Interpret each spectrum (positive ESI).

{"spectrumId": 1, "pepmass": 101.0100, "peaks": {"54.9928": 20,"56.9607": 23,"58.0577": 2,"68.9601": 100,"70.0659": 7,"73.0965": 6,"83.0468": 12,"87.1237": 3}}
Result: Reads as inorganic or metal-containing ion. This scan alone may not settle the call. Estimated probability 0.78. Eluted at 1.6 min.

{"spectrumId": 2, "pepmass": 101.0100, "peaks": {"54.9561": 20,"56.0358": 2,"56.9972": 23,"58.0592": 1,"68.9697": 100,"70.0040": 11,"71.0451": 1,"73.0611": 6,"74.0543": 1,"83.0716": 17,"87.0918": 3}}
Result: Reads as inorganic or metal-containing ion. This scan alone may not settle the call. Estimated probability 0.78. Eluted at 1.6 min.

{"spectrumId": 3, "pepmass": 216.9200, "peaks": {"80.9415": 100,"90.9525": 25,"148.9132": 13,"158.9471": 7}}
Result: Reads as inorganic or metal-containing ion. Estimated probability 0.65. Eluted at 1.7 min.

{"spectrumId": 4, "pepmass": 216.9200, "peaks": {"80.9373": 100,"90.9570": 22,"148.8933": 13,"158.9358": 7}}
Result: Reads as inorganic or metal-containing ion. Estimated probability 0.65. Eluted at 1.8 min.

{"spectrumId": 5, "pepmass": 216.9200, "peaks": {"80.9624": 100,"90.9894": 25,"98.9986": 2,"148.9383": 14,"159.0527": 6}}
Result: Reads as inorganic or metal-containing ion. This scan alone may not settle the call. Estimated probability 0.78. Eluted at 1.8 min.

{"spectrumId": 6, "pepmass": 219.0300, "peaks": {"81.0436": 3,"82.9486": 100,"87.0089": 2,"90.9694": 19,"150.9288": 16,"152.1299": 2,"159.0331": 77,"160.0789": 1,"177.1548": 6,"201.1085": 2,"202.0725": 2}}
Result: Reads as inorganic or metal-containing ion. This scan alone may not settle the call. Estimated probability 0.78. Eluted at 1.8 min.

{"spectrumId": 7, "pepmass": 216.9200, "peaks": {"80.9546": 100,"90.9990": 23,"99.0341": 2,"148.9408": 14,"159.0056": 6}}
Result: Reads as inorganic or metal-containing ion. Estimated probability 0.80. Eluted at 1.8 min.

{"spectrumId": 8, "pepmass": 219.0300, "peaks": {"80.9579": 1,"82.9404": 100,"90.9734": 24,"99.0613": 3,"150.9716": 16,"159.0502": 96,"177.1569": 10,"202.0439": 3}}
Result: Reads as inorganic or metal-containing ion. This scan alone may not settle the call. Estimated probability 0.78. Eluted at 1.8 min.

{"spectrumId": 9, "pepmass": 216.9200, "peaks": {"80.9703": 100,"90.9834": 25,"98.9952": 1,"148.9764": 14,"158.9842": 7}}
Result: Reads as inorganic or metal-containing ion. Estimated probability 0.65. Eluted at 1.8 min.

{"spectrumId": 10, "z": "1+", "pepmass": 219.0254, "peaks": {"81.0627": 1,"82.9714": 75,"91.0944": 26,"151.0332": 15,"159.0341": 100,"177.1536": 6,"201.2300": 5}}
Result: Reads as inorganic or metal-containing ion. This scan alone may not settle the call. Estimated probability 0.78. Eluted at 1.8 min.

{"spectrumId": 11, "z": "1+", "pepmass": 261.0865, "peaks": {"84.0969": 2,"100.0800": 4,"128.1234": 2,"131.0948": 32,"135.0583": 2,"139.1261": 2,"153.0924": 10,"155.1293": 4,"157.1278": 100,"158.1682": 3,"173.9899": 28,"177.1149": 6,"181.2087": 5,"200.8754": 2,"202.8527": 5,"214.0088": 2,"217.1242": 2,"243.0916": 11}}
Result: The ion is C8H18N2NaO4S+. This scan alone may not settle the call. Much of the strong signal is not assigned to this ion. Eluted at 1.8 min.

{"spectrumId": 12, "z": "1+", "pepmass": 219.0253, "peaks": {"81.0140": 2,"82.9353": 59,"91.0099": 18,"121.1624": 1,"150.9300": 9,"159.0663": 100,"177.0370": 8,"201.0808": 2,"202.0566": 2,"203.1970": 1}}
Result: Reads as inorganic or metal-containing ion. This scan alone may not settle the call. Estimated probability 0.77. Eluted at 1.8 min.

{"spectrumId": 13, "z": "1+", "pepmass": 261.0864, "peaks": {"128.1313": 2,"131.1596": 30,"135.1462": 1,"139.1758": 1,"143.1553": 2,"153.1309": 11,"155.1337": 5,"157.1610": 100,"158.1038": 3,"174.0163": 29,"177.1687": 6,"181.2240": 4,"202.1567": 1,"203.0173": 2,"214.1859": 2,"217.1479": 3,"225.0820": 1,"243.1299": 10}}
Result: The ion is C8H18N2NaO4S+. This scan alone may not settle the call. Much of the strong signal is not assigned to this ion. Eluted at 1.8 min.

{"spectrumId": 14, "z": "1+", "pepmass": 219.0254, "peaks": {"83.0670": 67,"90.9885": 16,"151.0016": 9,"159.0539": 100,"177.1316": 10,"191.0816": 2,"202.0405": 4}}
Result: Reads as inorganic or metal-containing ion. This scan alone may not settle the call. Estimated probability 0.77. Eluted at 1.8 min.

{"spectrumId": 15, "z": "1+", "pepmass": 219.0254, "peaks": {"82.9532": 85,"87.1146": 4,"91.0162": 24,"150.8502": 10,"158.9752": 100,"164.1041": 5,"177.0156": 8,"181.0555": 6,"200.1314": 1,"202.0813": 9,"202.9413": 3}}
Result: Reads as inorganic or metal-containing ion. This scan alone may not settle the call. Estimated probability 0.76. Eluted at 1.9 min.

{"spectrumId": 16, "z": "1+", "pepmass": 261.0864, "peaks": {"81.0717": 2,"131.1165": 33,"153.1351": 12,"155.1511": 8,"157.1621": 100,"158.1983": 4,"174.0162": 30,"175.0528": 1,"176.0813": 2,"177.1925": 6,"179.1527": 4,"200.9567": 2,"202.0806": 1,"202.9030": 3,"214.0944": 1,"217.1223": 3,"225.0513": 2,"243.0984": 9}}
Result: The ion is C8H18N2NaO4S+. This scan alone may not settle the call. Much of the strong signal is not assigned to this ion. Eluted at 1.9 min.

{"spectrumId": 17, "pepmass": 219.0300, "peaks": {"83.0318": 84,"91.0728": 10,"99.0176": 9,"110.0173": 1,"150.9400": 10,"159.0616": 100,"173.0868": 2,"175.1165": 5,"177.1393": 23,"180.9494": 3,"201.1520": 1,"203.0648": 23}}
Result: Reads as inorganic or metal-containing ion. This scan alone may not settle the call. Estimated probability 0.78. Eluted at 1.9 min.

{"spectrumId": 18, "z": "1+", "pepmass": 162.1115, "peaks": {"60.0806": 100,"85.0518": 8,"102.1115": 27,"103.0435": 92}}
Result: The ion is C7H16NO3+. Eluted at 1.9 min.

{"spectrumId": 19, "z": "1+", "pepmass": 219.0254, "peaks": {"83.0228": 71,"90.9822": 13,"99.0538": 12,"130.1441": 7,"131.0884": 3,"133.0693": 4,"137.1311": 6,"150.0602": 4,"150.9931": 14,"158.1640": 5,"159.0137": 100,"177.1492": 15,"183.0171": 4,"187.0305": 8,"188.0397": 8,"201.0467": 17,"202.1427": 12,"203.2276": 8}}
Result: Reads as inorganic or metal-containing ion. This scan alone may not settle the call. Estimated probability 0.76. Eluted at 1.9 min.

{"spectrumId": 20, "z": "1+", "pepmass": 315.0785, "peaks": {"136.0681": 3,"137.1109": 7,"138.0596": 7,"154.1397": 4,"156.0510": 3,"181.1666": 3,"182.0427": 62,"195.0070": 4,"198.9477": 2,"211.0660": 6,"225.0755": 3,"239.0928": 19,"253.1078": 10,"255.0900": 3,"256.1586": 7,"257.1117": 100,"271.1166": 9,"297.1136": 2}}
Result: Ion formula probably C10H16N2NaO8+. This scan alone may not settle the call. Much of the strong signal is not assigned to this ion. Eluted at 1.9 min.

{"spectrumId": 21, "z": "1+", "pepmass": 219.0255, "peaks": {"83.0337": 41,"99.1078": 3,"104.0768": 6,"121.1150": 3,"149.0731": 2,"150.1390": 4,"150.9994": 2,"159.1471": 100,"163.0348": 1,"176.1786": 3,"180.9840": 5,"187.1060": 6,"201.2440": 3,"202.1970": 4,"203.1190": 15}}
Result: Reads as inorganic or metal-containing ion. This scan alone may not settle the call. Estimated probability 0.76. Eluted at 1.9 min.

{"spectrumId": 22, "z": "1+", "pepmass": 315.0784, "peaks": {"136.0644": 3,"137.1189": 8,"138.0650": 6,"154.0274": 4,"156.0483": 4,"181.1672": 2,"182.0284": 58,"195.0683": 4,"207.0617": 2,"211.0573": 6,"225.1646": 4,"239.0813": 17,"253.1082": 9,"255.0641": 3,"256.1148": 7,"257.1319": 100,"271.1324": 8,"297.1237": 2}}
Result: Ion formula probably C10H16N2NaO8+. This scan alone may not settle the call. Much of the strong signal is not assigned to this ion. Eluted at 1.9 min.

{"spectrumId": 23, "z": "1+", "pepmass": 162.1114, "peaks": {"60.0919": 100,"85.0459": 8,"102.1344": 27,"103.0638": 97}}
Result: Ion formula probably C7H16NO3+. This scan alone may not settle the call. Much of the strong signal is not assigned to this ion. Eluted at 1.9 min.

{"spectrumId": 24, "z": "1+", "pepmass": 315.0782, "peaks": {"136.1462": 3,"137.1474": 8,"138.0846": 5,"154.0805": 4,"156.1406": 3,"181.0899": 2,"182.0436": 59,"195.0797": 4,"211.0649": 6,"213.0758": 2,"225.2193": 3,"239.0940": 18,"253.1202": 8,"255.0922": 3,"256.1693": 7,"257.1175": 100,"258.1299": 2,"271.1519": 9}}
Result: Ion formula probably C10H16N2NaO8+. This scan alone may not settle the call. Much of the strong signal is not assigned to this ion. Eluted at 1.9 min.

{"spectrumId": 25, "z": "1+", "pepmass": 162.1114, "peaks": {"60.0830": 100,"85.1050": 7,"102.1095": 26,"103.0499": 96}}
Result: Ion formula probably C7H16NO3+. Much of the strong signal is not assigned to this ion. Eluted at 1.9 min.

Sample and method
Acquired on: LTQ Orbitrap Velos (Thermo Scientific)
Run type: pooled QC
Project: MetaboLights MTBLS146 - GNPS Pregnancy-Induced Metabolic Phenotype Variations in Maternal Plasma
Tags: Homo sapiens
Repository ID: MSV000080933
